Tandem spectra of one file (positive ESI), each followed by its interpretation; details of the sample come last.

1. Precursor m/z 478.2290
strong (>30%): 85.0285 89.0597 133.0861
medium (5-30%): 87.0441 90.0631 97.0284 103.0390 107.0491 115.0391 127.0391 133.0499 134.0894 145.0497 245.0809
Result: Likely CC(CCc1ccc(O)cc1)OC1OC(COC2OCC(O)(CO)C2O)C(O)C(O)C1O or a close isomer (C21H32O11, [M+NH4]+). (p = 0.83). RT = 153 s.
Peak formulas, by exact mass: 245.0809 = C14H13O4+ | 145.0497 = C6H9O4+ | 133.0861 = C6H13O3+ | 133.0499 = C5H9O4+ | 127.0391 = C6H7O3+ | 115.0391 = C5H7O3+ | 107.0491 = C7H7O+ | 103.0390 = C4H7O3+ | 97.0284 = C5H5O2+ | 89.0597 = C4H9O2+ | 87.0441 = C4H7O2+ | 85.0285 = C4H5O2+
Possible structures for C21H32O11 [M+NH4]+ (probability): CC(CCc1ccc(O)cc1)OC1OC(COC2OCC(O)(CO)C2O)C(O)C(O)C1O: 21% | something else: 79%

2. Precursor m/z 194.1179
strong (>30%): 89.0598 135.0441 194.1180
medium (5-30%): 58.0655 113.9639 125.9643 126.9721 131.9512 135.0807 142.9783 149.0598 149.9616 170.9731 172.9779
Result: Ion C11H16NO2+, likely [M+H]+ of C11H15NO2; structure open. This scan alone may not settle the call. (p = 0.76). RT = 115 s.
Peak formulas, by exact mass: 194.1180 = C11H16NO2+ (precursor) | 149.0598 = C9H9O2+ (C2H7N lost) | 135.0807 = C9H11O+ (C2H5NO lost) | 135.0441 = C8H7O2+ (C3H9N lost) | 58.0655 = C3H8N+

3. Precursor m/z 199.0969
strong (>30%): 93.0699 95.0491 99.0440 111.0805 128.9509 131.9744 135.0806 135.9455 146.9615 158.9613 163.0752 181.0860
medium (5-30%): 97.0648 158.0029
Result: Ion C10H15O4+, likely [M+H]+ of C10H14O4; structure open. (p = 0.76). RT = 120 s.
Peak formulas, by exact mass: 181.0860 = C10H13O3+ (H2O lost) | 163.0752 = C10H11O2+ (2 H2O lost) | 135.0806 = C9H11O+ (CH2O2 + H2O lost) | 111.0805 = C7H11O+ (C3H4O3 lost) | 99.0440 = C5H7O2+ | 97.0648 = C6H9O+ | 95.0491 = C6H7O+ | 93.0699 = C7H9+

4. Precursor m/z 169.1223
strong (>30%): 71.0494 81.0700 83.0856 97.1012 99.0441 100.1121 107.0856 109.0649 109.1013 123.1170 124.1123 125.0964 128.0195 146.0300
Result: The ion is C10H17O2+. (p = 1.00). RT = 151 s.
Peak formulas, by exact mass: 125.0964 = C8H13O+ (C2H4O lost) | 123.1170 = C9H15+ (CH2O2 lost) | 109.1013 = C8H13+ (C2H4O2 lost) | 109.0649 = C7H9O+ (C3H8O lost) | 107.0856 = C8H11+ (C2H6O2 lost) | 99.0441 = C5H7O2+ (C5H10 lost) | 97.1012 = C7H13+ (C3H4O2 lost) | 83.0856 = C6H11+ (C4H6O2 lost) | 81.0700 = C6H9+ (C4H8O2 lost) | 71.0494 = C4H7O+ (C6H10O lost)

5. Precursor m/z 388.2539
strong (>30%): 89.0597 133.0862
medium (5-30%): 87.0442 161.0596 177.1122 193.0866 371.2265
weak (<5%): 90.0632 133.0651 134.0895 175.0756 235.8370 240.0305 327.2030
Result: [M+NH4]+ of C16H34O9, probably Octaethylene glycol, OCCOCCOCCOCCOCCOCCOCCOCCO. Likely class: Organooxygen compounds. (p = 0.88). RT = 134 s.
Peak formulas, by exact mass: 193.0866 = C11H13O3+ | 177.1122 = C8H17O4+ (piece *CCOCCOCCOCCO) | 161.0596 = C10H9O2+ | 133.0862 = C6H13O3+ (piece *CCOCCOCCO) | 89.0597 = C4H9O2+ (piece *CCOCCO) | 87.0442 = C4H7O2+
Possible structures for C16H34O9 [M+NH4]+ (probability): Octaethylene glycol, OCCOCCOCCOCCOCCOCCOCCOCCO: 88% | something else: 12%

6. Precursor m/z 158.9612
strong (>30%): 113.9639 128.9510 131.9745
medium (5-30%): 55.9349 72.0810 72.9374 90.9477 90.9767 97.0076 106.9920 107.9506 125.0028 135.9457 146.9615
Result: Likely inorganic or metal-containing ion. (p = 0.80). RT = 138 s

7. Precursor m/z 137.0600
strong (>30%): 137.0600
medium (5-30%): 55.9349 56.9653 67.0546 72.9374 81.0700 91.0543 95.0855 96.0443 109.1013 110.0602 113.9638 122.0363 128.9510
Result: Mass differences fit CH2O2 to 91.0543. Small ions: 96.0443 C5H6NO+, 91.0543 C7H7+, 81.0700 C6H9+, 67.0546 C5H7+. No formula scored well. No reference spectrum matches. RT = 143 s

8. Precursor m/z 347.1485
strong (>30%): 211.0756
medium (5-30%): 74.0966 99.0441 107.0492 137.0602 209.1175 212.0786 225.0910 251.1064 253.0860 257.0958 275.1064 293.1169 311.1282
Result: Ion formula probably C19H23O6+. (p = 0.67). RT = 150 s.
Peak formulas, by exact mass: 311.1282 = C19H19O4+ (2 H2O lost) | 293.1169 = C19H17O3+ (3 H2O lost) | 275.1064 = C19H15O2+ (H8O4 lost) | 257.0958 = C19H13O+ (H10O5 lost) | 253.0860 = C16H13O3+ (C3H10O3 lost) | 251.1064 = C17H15O2+ (C2H8O4 lost) | 225.0910 = C15H13O2+ | 211.0756 = C14H11O2+ | 209.1175 = C12H17O3+ | 137.0602 = C8H9O2+ | 107.0492 = C7H7O+ | 99.0441 = C5H7O2+
Possible structures for C19H22O6 [M+H]+ (probability): Oc1ccc2cc1-c1cc(ccc1O)CC(O)C(O)CC(O)C(O)C2: 30% | Oc1ccc2cc1-c1cc(ccc1O)CC(O)C(O)C(O)CC(O)C2: 7% | CC1CC(=O)C2C(C1)CC(O)C1(O)C(O)c3c(O)cccc3C(=O)C21: 5% | something else: 58%

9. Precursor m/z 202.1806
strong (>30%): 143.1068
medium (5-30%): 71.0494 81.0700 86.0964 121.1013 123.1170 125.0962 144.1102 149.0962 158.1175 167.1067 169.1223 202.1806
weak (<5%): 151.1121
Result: Ion formula probably C11H24NO2+. (p = 0.59). RT = 155 s.
Peak formulas, by exact mass: 202.1806 = C11H24NO2+ (precursor) | 158.1175 = C8H16NO2+ (C3H8 lost) | 143.1068 = C8H15O2+ (C3H9N lost) | 125.0962 = C8H13O+ (C3H11NO lost) | 123.1170 = C9H15+ (C2H9NO2 lost) | 121.1013 = C9H13+ (C2H11NO2 lost) | 86.0964 = C5H12N+ | 81.0700 = C6H9+ | 71.0494 = C4H7O+

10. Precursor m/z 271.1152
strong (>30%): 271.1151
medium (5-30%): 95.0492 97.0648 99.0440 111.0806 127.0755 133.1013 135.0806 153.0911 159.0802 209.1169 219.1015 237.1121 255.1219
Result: The ion is C11H20NaO6+. Another ion of the same compound would help confirm this. (p = 0.98). RT = 156 s.
Peak formulas, by exact mass: 271.1151 = C11H20NaO6+ (precursor) | 153.0911 = C9H13O2+ | 135.0806 = C9H11O+ | 133.1013 = C10H13+ | 127.0755 = C7H11O2+ | 111.0806 = C7H11O+ | 99.0440 = C5H7O2+ | 97.0648 = C6H9O+ | 95.0492 = C6H7O+

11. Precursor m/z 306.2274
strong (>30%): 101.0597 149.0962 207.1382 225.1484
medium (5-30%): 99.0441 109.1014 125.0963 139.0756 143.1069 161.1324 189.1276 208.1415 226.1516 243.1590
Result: Ion formula probably C15H32NO5+. Another ion of the same compound would help confirm this. (p = 0.79). RT = 148 s.
Peak formulas, by exact mass: 243.1590 = C13H23O4+ (C2H9NO lost) | 225.1484 = C13H21O3+ (C2H11NO2 lost) | 207.1382 = C13H19O2+ (C2H13NO3 lost) | 189.1276 = C13H17O+ | 161.1324 = C12H17+ | 149.0962 = C10H13O+ | 143.1069 = C8H15O2+ | 139.0756 = C8H11O2+ | 125.0963 = C8H13O+ | 109.1014 = C8H13+ | 101.0597 = C5H9O2+ | 99.0441 = C5H7O2+

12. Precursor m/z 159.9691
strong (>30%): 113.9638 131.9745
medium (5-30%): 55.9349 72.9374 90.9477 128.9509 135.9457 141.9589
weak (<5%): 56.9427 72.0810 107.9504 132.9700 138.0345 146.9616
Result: Likely inorganic or metal-containing ion. (p = 0.80). RT = 123 s

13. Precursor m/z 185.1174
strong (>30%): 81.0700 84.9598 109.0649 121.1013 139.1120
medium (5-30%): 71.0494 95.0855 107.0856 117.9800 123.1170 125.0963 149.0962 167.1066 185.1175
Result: Ion C10H17O3+, likely [M+H]+ of C10H16O3; structure open. (p = 0.86). RT = 156 s.
Peak formulas, by exact mass: 185.1175 = C10H17O3+ (precursor) | 167.1066 = C10H15O2+ (H2O lost) | 149.0962 = C10H13O+ (2 H2O lost) | 139.1120 = C9H15O+ (CH2O2 lost) | 125.0963 = C8H13O+ (C2H4O2 lost) | 123.1170 = C9H15+ (CH2O3 lost) | 121.1013 = C9H13+ (CH2O2 + H2O lost) | 109.0649 = C7H9O+ (C3H8O2 lost) | 107.0856 = C8H11+ (C2H6O3 lost) | 95.0855 = C7H11+ (C3H6O3 lost) | 81.0700 = C6H9+ | 71.0494 = C4H7O+

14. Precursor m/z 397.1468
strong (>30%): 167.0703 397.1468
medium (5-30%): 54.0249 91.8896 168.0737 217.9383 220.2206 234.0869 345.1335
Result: Tentatively Dihydrosyringin, COc1cc(CCCO)cc(OC)c1OC1OC(CO)C(O)C(O)C1O or a related isomer (C17H26O9, [M+Na]+). (p = 0.52). RT = 124 s.
Peak formulas, by exact mass: 397.1468 = C17H26NaO9+ (precursor) | 234.0869 = C11H15NaO4+• | 167.0703 = C9H11O3+
Possible structures for C17H26O9 [M+Na]+ (probability): Dihydrosyringin, COc1cc(CCCO)cc(OC)c1OC1OC(CO)C(O)C(O)C1O: 43% | something else: 57%

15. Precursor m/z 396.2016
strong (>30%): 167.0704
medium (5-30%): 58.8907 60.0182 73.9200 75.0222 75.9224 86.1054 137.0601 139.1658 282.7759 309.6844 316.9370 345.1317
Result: The ion is C20H30NO7+. This scan alone may not settle the call. (p = 0.95). RT = 118 s.
Peak formulas, by exact mass: 167.0704 = C9H11O3+ | 137.0601 = C8H9O2+

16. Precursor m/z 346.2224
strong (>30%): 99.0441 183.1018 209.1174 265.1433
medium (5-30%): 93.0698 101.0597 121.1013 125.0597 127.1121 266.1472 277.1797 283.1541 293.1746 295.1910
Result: Ion C17H32NO6+, likely [M+NH4]+ of C17H28O6; structure open. (p = 0.80). RT = 164 s.
Peak formulas, by exact mass: 293.1746 = C17H25O4+ (2 H2O + NH3 lost) | 283.1541 = C15H23O5+ (C2H9NO lost) | 265.1433 = C15H21O4+ (C2H11NO2 lost) | 183.1018 = C10H15O3+ | 127.1121 = C8H15O+ | 125.0597 = C7H9O2+ | 121.1013 = C9H13+ | 101.0597 = C5H9O2+ | 99.0441 = C5H7O2+ | 93.0698 = C7H9+

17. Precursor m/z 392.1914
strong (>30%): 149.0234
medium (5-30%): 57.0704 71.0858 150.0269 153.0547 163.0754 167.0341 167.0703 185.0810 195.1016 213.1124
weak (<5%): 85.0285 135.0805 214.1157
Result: Tentatively Dihydrosyringin, COc1cc(CCCO)cc(OC)c1OC1OC(CO)C(O)C(O)C1O or a related isomer (C17H26O9, [M+NH4]+). (p = 0.52). RT = 122 s.
Peak formulas, by exact mass: 213.1124 = C11H17O4+ | 195.1016 = C11H15O3+ | 185.0810 = C9H13O4+ | 167.0703 = C9H11O3+ | 167.0341 = C8H7O4+ | 163.0754 = C10H11O2+ | 153.0547 = C8H9O3+ | 149.0234 = C8H5O3+ | 71.0858 = C5H11+ | 57.0704 = C4H9+
Possible structures for C17H26O9 [M+NH4]+ (probability): Dihydrosyringin, COc1cc(CCCO)cc(OC)c1OC1OC(CO)C(O)C(O)C1O: 34% | something else: 66%

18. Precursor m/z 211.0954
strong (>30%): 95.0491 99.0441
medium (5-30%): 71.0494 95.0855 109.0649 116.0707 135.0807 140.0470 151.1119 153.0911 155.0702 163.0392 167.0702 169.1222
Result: Small ions: 155.0702 C8H11O3+, 153.0911 C9H13O2+, 151.1119 C10H15O+, 135.0807 C9H11O+, 116.0707 C5H10NO2+, 109.0649 C7H9O+, 99.0441 C5H7O2+, 95.0855 C7H11+, 95.0491 C6H7O+, 71.0494 C4H7O+. No formula scored well. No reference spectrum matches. RT = 122 s

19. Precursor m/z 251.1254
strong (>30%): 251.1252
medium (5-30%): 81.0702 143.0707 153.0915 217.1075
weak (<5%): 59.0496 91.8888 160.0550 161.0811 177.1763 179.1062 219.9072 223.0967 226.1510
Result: The ion is C12H20NaO4+. Another ion of the same compound would help confirm this. RT = 125 s

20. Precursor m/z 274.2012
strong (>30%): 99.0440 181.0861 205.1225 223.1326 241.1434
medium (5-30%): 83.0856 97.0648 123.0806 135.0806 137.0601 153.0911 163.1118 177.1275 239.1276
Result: Ion C14H28NO4+, likely [M]+ of C14H28NO4; structure open. This scan alone may not settle the call. (p = 0.79). RT = 147 s.
Peak formulas, by exact mass: 177.1275 = C12H17O+ (C2H11NO3 lost) | 163.1118 = C11H15O+ | 137.0601 = C8H9O2+ | 135.0806 = C9H11O+ | 123.0806 = C8H11O+ | 99.0440 = C5H7O2+ | 97.0648 = C6H9O+ | 83.0856 = C6H11+
Possible structures for C14H28NO4 [M]+ (probability): 2-(8-carboxyoctanoyloxy)ethyl-trimethylazanium, C[N+](C)(C)CCOC(=O)CCCCCCCC(=O)O (in silico): 10% | something else: 90%

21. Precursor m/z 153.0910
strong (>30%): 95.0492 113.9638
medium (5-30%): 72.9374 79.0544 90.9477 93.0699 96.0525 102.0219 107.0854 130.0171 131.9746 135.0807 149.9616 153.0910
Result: Ion C9H13O2+, likely [M+H]+ of C9H12O2; structure open. (p = 0.78). RT = 126 s.
Peak formulas, by exact mass: 153.0910 = C9H13O2+ (precursor) | 135.0807 = C9H11O+ (H2O lost) | 107.0854 = C8H11+ (CH2O2 lost) | 95.0492 = C6H7O+ (C3H6O lost) | 93.0699 = C7H9+ (C2H4O2 lost) | 79.0544 = C6H7+ (C3H6O2 lost)

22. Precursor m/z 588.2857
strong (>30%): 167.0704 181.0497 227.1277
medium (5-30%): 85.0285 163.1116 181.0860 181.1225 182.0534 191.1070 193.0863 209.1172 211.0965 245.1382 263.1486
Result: Small ions: 167.0704 C9H11O3+, 163.1116 C11H15O+, 85.0285 C4H5O2+. No formula scored well. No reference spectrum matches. RT = 152 s

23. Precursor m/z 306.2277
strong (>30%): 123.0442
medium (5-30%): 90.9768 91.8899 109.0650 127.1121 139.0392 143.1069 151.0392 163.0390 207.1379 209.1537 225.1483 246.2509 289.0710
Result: Ion C15H32NO5+, likely [M+NH4]+ of C15H28O5; structure open. This scan alone may not settle the call. (p = 0.71). RT = 121 s.
Peak formulas, by exact mass: 225.1483 = C13H21O3+ (C2H11NO2 lost) | 209.1537 = C13H21O2+ (C2H11NO3 lost) | 207.1379 = C13H19O2+ (C2H13NO3 lost) | 143.1069 = C8H15O2+ | 139.0392 = C7H7O3+ | 127.1121 = C8H15O+ | 123.0442 = C7H7O2+ | 109.0650 = C7H9O+

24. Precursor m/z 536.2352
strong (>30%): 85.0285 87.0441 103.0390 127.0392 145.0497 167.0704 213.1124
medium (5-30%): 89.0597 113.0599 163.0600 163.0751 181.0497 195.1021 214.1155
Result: Ion C23H38NO13+, likely [M+NH4]+ of C23H34O13; structure open. (p = 0.84). RT = 152 s.
Peak formulas, by exact mass: 213.1124 = C11H17O4+ | 195.1021 = C11H15O3+ | 181.0497 = C9H9O4+ | 167.0704 = C9H11O3+ | 163.0751 = C10H11O2+ | 163.0600 = C6H11O5+ | 145.0497 = C6H9O4+ | 127.0392 = C6H7O3+ | 113.0599 = C6H9O2+ | 103.0390 = C4H7O3+ | 89.0597 = C4H9O2+ | 87.0441 = C4H7O2+ | 85.0285 = C4H5O2+

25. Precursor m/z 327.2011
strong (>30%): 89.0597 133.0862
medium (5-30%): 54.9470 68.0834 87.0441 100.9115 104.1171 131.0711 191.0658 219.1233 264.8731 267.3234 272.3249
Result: [M+H]+ of C14H30O8, probably heptaethylene glycol, OCCOCCOCCOCCOCCOCCOCCO. Likely class: Organooxygen compounds. (p = 0.84). RT = 125 s.
Peak formulas, by exact mass: 133.0862 = C6H13O3+ (piece *CCOCCOCCO) | 131.0711 = C6H11O3+ | 89.0597 = C4H9O2+ (piece *CCOCCO) | 87.0441 = C4H7O2+
Possible structures for C14H30O8 [M+H]+ (probability): heptaethylene glycol, OCCOCCOCCOCCOCCOCCOCCO: 84% | something else: 16%

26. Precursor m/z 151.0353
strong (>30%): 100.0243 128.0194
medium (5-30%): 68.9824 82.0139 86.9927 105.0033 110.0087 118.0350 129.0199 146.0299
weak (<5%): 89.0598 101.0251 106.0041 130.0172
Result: Likely magnesium adduct ion: MgC5H7N2O2+. (p = 0.79). RT = 118 s

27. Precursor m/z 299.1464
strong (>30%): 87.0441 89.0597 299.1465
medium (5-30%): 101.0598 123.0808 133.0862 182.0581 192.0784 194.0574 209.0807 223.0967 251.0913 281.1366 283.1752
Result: Mass differences fit H2O to 281.1366. Small ions: 133.0862 C6H13O3+, 123.0808 C8H11O+, 101.0598 C5H9O2+, 89.0597 C4H9O2+, 87.0441 C4H7O2+. No formula scored well. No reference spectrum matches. RT = 132 s

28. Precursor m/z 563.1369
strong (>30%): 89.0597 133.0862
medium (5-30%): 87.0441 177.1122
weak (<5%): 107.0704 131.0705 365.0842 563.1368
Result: Tentatively COc1cc(C(=O)OCC2OC(Oc3c(OC)cc(C(=O)O)cc3OC)C(O)C(O)C2O)cc(OC)c1O or a related isomer (C24H28O14, [M+Na]+). Likely class: Tannins. (p = 0.51). RT = 161 s.
Peak formulas, by exact mass: 563.1368 = C24H28NaO14+ (precursor) | 177.1122 = C8H17O4+ | 133.0862 = C6H13O3+ | 89.0597 = C4H9O2+ | 87.0441 = C4H7O2+
Possible structures for C24H28O14 [M+Na]+ (probability): COc1cc(C(=O)OCC2OC(Oc3c(OC)cc(C(=O)O)cc3OC)C(O)C(O)C2O)cc(OC)c1O: 41% | COc1cc(C(=O)OCC2OC(OC(=O)c3cc(OC)c(O)c(OC)c3)C(O)C(O)C2O)cc(OC)c1O: 12% | something else: 47%

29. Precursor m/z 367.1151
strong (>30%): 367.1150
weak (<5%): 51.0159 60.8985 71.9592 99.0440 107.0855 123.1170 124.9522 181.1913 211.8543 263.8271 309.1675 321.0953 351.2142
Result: The ion is C19H20NaO6+. Another ion of the same compound would help confirm this. RT = 162 s

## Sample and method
Organism: Homo sapiens
Acquired on: Q Exactive
Preparation in this study: Swab extracts dissolved in methanol:water (50:50); 5 ul injection; Q Exactive Thermo mass spectrometer, LC-MS/MS.
Study design: Pilot test of skin swab samples from people analysed by untargeted LC-MS/MS.
Extract: methanol:water (50:50)
Method: Q Exactive, LC-MS/MS
Material: skin swab
Data set: CMI Loreal pilot swab samples test
